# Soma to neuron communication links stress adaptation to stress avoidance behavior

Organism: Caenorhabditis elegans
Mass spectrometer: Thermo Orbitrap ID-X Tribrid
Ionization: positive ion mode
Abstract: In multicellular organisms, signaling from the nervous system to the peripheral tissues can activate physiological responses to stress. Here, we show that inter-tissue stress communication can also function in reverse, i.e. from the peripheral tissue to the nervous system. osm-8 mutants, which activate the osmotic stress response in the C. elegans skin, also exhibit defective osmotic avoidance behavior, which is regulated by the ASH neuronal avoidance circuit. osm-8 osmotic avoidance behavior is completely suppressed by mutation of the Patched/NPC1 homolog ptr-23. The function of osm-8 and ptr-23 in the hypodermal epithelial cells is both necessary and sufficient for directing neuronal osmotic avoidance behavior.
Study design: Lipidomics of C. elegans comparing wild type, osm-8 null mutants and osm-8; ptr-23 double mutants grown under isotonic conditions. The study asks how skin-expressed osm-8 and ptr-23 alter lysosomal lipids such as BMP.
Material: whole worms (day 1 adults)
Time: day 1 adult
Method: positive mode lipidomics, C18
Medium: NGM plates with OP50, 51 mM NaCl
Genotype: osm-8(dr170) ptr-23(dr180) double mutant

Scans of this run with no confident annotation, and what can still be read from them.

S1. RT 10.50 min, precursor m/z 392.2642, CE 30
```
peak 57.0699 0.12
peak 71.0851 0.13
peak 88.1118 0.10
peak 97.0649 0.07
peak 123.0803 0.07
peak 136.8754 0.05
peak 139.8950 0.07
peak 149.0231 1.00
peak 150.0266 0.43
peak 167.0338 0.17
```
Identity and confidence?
By mass alone: 123.0803 C8H11O+, 97.0649 C6H9O+, 88.1118 C5H14N+, 71.0851 C5H11+, 57.0699 C4H9+. The spectrum may be mixed.

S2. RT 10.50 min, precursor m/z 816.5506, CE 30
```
peak 86.0965 0.18 = C5H12N+
peak 109.0997 0.07
peak 146.9815 0.59 = C2H5NaO4P+
peak 176.2124 0.07
peak 184.0734 0.33
peak 304.3692 0.10
peak 327.2876 0.07
peak 507.3441 0.08
peak 611.5016 0.15
peak 633.4841 1.00
peak 634.4869 0.12
peak 757.4783 0.29 = C42H71NaO8P+ (loss of C3H9N)
peak 816.5518 0.13 = C45H80NNaO8P+ precursor
```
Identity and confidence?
Ion C45H80NNaO8P+, likely [M+Na]+ of C45H80NO8P; structure open. Confidence 0.86.

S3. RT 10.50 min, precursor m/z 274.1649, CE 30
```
peak 87.0560 0.63
peak 113.0600 0.82 = C6H9O2+
peak 193.8533 0.54
peak 239.1276 1.00 = C13H19O4+ (loss of H2O + NH3)
```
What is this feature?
Ion formula C13H24NO5+; adduct and structure open. This scan alone may not settle the call. Confidence 0.96.

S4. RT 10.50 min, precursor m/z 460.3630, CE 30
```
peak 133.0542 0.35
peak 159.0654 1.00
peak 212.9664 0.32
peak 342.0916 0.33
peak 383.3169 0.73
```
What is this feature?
Best ion formula, uncertain: C25H50NO6+. The spectrum may be mixed.

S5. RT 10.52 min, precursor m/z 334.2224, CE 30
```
peak 57.9371 0.44
peak 68.0631 0.43
peak 95.0856 0.46 = C7H11+
peak 97.0649 1.00 = C6H9O+
peak 101.0600 0.79 = C5H9O2+
peak 111.0294 0.43 = C2H7O5+
peak 115.0750 0.51 = C6H11O2+
peak 220.1773 0.49
```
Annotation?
Ion formula C16H32NO6+; adduct and structure open. This scan alone may not settle the call. Confidence 0.91. The spectrum may be mixed.

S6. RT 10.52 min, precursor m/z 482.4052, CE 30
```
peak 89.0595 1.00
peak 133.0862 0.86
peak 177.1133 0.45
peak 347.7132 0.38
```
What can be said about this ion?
Ion C25H56NO7+, likely [M+NH4]+ of C25H52O7; structure open. This scan alone may not settle the call. Confidence 0.89.
Ranked candidates for C25H52O7 [M+NH4]+: CCCCCCCCCCCCCOCCOCCOCCOCCOCCOCCO, p=0.34; something else, p=0.66

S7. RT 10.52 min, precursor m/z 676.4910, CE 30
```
peak 81.0697 0.17 = C6H9+
peak 95.0857 0.23 = C7H11+
peak 131.0874 0.13
peak 191.1789 0.13 = C14H23+
peak 216.1808 0.12
peak 265.9268 0.13
peak 308.3340 0.14
peak 537.4771 1.00
peak 656.4272 0.13
```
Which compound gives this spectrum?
Ion formula C36H71NO8P+; adduct and structure open. Class: Glycerophospholipids. This scan alone may not settle the call. Confidence 0.96.

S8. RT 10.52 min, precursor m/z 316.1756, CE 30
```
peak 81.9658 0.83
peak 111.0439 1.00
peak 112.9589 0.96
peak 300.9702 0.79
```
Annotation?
Best ion formula, uncertain: C15H26NO6+. This scan alone may not settle the call. Much of the strong signal is not assigned to this ion. The spectrum may be mixed.

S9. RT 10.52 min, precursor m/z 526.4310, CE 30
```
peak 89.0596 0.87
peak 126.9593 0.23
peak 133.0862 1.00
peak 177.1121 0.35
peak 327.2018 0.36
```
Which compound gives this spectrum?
Ion C27H60NO8+, likely [M+NH4]+ of C27H56O8; structure open. Confidence 0.72.
Ranked candidates for C27H56O8 [M+NH4]+: CCCCCCCCCCCCCOCCOCCOCCOCCOCCOCCOCCO, p=0.18; something else, p=0.82

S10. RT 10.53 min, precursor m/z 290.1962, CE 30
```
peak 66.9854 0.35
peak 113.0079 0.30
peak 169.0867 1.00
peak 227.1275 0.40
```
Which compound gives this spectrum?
Best ion formula, uncertain: C14H28NO5+. Another ion of the same compound would help confirm this. Much of the strong signal is not assigned to this ion. The spectrum may be mixed.

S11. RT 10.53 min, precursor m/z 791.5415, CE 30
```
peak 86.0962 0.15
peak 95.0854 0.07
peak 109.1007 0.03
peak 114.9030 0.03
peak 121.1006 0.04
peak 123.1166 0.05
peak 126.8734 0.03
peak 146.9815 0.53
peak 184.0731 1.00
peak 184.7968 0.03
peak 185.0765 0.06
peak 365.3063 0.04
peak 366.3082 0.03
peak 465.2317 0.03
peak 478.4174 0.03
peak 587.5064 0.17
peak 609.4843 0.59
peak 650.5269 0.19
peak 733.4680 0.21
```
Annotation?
Ion formula C45H77NO8P+; adduct and structure open. What was isolated is the M+1 isotope of that ion. Confidence 0.97. The spectrum may be mixed.

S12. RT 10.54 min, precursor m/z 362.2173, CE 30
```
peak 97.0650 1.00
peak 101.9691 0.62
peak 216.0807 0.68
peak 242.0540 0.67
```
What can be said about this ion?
Best ion formula, uncertain: C17H32NO7+. This scan alone may not settle the call. Much of the strong signal is not assigned to this ion.

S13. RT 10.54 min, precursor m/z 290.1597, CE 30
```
peak 93.8706 0.34
peak 169.0861 1.00 = C9H13O3+
peak 194.1773 0.34
peak 227.1282 0.50 = C12H19O4+ (loss of CH5NO2)
```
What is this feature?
Best ion formula, uncertain: C13H24NO6+. Confidence 0.73.

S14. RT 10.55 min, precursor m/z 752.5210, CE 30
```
peak 184.0742 0.17
peak 281.8331 0.16
peak 339.2887 0.18 = C21H39O3+
peak 611.5016 1.00 = C40H67O4+
```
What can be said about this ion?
Ion formula C42H75NO8P+; adduct and structure open. This scan alone may not settle the call. Confidence 0.95.

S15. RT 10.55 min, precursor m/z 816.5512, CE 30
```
peak 86.0964 0.34 = C5H12N+
peak 146.9812 0.72 = C2H5NaO4P+
peak 161.0490 0.08
peak 180.8066 0.08
peak 184.0735 0.19
peak 426.2391 0.09
peak 612.5083 0.11 = C34H72NNaO4P+
peak 633.4850 0.21
peak 634.4909 1.00 = C36H70NNaO4P+
peak 758.4824 0.26 = C42H72NaO8P+•
```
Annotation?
Ion C45H80NNaO8P+, likely [M+Na]+ of C45H80NO8P; structure open. This scan alone may not settle the call. Confidence 0.78.

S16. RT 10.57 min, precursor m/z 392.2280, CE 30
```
peak 57.0696 0.09 = C4H9+
peak 71.0856 0.10 = C5H11+
peak 149.0231 1.00 = C8H5O3+
peak 150.0262 0.41
peak 167.0338 0.09 = C8H7O4+
```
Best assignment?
Best ion formula, uncertain: C18H34NO8+. The call may need more than this one scan. Confidence 0.73. The spectrum may be mixed.
